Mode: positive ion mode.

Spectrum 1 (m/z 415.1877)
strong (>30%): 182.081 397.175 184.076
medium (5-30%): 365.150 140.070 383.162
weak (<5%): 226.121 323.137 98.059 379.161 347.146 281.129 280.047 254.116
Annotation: Mass differences fit H2O to 397.175. Formula candidates: C22H27N2O6+ 0.86. The first would be C22H26N2O6 as [M+H]+. Assuming C22H27N2O6+: assigned ions: 397.175 C22H25N2O5+, 365.150 C21H21N2O4+, 226.121 C15H16NO+, 184.076 C12H10NO+, 182.081 C9H12NO3+, 140.070 C7H10NO2+. Eluted at 8.3 min.

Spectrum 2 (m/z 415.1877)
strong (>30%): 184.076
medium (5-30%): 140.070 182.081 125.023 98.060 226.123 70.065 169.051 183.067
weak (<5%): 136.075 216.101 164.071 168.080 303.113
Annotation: Fragments with one fitting formula: 125.023 C6H5O3+, 70.065 C4H8N+. Formula candidates: C22H27N2O6+ 0.37. Eluted at 8.3 min.

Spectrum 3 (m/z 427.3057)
strong (>30%): 69.069 [C5H9+] 160.075 93.070 [C7H9+] 57.069 [C4H9+] 197.095 [C14H13O+] 139.113 65.036 185.118 41.038 [C3H5+] 67.054 [C5H7+] 43.053 [C3H7+] 163.112 [C11H15O+]
medium (5-30%): 264.093 97.065 [C6H9O+]
Annotation: Best ion formula, uncertain: C24H43O6+. This spectrum alone may not be enough to confirm it. Eluted at 8.3 min.
Chance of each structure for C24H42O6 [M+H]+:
CC(C)(C)CC(C)(C)c1ccc(OCCOCCOCCOCCOCCO)cc1: 0.36
CCCCCC(C)(C)c1ccc(OCCOCCOCCOCCOCCO)cc1: 0.04
other: 0.60

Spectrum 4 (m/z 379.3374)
strong (>30%): 69.069 [C5H9+]
medium (5-30%): 57.069 [C4H9+] 55.054 [C4H7+] 41.038 [C3H5+] 83.086 [C6H11+] 105.069 [C8H9+] 81.070 [C6H9+] 93.070 [C7H9+] 159.116 [C12H15+] 145.101 [C11H13+] 67.053 [C5H7+] 95.085 [C7H11+] 131.085 [C10H11+] 107.085 [C8H11+]
Annotation: Composition C28H43+; not identified further. Likely class: Steroids and steroid derivatives. This scan alone may not settle the call. Eluted at 8.4 min.
Chance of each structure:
Ergosterol, CC(C)C(C)C=CC(C)C1CCC2C3=CC=C4CC(O)CCC4(C)C3CCC21C as [M+H-H2O]+: 0.23
CC(C)C(C)C=CC(C)C1CCC2C3C(O)C=C4CC(O)CCC4(C)C3CCC12C as [M+H-2H2O]+: 0.07
CC1=C(C=CC2=CCCC3(C)C2CCC3C(C)C=CC(C)C(C)C)CC(O)CC1 as [M+H-H2O]+: 0.04
ergosta-7,22-diene-3beta,6beta-diol, CC(C)C(C)C=CC(C)C1CCC2C3=CC(O)C4CC(O)CCC4(C)C3CCC21C as [M+H-2H2O]+: 0.03
other: 0.63

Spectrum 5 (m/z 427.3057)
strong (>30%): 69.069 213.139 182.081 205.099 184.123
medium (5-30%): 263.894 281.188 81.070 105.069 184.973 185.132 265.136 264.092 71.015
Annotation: Fragments with one fitting formula: 81.070 C6H9+, 69.069 C5H9+. Eluted at 8.4 min.

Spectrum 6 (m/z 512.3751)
strong (>30%): 379.336 [C28H43+]
medium (5-30%): 134.045 [C4H8NO4+ (*OC(=O)C(N)CC(=O)O)] 512.374 [precursor] 69.069 [C5H9+] 253.195 [C19H25+] 125.132 [C9H17+ (*C(C)C=CC(C)C(C)C)] 57.069 [C4H9+] 309.257 [C23H33+]
weak (<5%): 121.101 [C9H13+] 83.085 81.070 255.211 107.085 295.243
Annotation: [M+H]+ of C32H49NO4, probably 1-(ergostan-3beta-yl)-aspartate, CC(C)C(C)C=CC(C)C1CCC2C3=CC=C4CC(OC(=O)C(N)CC(=O)O)CCC4(C)C3CCC21C. Likely class: Steroids and steroid derivatives. Eluted at 8.4 min.
Chance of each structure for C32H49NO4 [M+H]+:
1-(ergostan-3beta-yl)-aspartate, CC(C)C(C)C=CC(C)C1CCC2C3=CC=C4CC(OC(=O)C(N)CC(=O)O)CCC4(C)C3CCC21C: 0.73
other: 0.27

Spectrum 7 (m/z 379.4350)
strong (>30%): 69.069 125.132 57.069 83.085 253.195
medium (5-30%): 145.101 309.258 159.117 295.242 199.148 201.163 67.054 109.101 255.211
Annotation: Fragments with one fitting formula: 159.117 C12H15+, 145.101 C11H13+, 125.132 C9H17+, 109.101 C8H13+, 83.085 C6H11+, 69.069 C5H9+, 67.054 C5H7+, 57.069 C4H9+. Eluted at 8.4 min.

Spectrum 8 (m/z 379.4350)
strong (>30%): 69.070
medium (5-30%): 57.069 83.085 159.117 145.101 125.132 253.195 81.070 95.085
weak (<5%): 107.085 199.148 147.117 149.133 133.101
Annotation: Fragments with one fitting formula: 159.117 C12H15+, 145.101 C11H13+, 125.132 C9H17+, 95.085 C7H11+, 83.085 C6H11+, 81.070 C6H9+, 69.070 C5H9+, 57.069 C4H9+. Eluted at 8.4 min.

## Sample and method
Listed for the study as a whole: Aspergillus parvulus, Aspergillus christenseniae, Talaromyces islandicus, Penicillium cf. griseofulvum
Instrument: 6545 Q-TOF LC/MS
Project: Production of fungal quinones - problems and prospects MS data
